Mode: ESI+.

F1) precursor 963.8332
[963.835, 100] C58H111N2O8+ precursor
[74.097, 19] C4H12N+
[81.071, 15] C6H9+
[102.128, 13] C6H16N+
[95.086, 12] C7H11+
[91.930, 5]
[604.919, 4]
[557.090, 4]
[720.070, 4]
[67.055, 4] C5H7+
-> Tentatively the lipid HexCer 52:4;O2 (C58H107NO8, [M+NH4]+). A better scan would help confirm this. Retention 1037 s.

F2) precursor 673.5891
[673.590, 100] C45H78NaO2+ precursor
[305.245, 12] C18H34NaO2+
[161.133, 4] C12H17+
[147.117, 2] C11H15+
[81.071, 2] C6H9+
[95.086, 2] C7H11+
[91.929, 2]
[369.354, 2] C27H45+
[91.934, 2]
[107.086, 2] C8H11+
-> C45H78NaO2+; most likely C45H78O2 as [M+Na]+. No structure assigned. Likely class: Steroids and steroid derivatives. Retention 1038 s.

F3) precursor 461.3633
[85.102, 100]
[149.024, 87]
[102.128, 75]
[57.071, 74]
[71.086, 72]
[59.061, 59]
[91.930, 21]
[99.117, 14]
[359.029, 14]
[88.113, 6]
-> By mass alone: 102.128 C6H16N+, 99.117 C7H15+, 88.113 C5H14N+, 85.102 C6H13+, 71.086 C5H11+, 59.061 C2H7N2+, 57.071 C4H9+. No confident formula. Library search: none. Retention 1039 s.

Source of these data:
Sample origin: Homo sapiens
Acquired on: Q-Exactive
Study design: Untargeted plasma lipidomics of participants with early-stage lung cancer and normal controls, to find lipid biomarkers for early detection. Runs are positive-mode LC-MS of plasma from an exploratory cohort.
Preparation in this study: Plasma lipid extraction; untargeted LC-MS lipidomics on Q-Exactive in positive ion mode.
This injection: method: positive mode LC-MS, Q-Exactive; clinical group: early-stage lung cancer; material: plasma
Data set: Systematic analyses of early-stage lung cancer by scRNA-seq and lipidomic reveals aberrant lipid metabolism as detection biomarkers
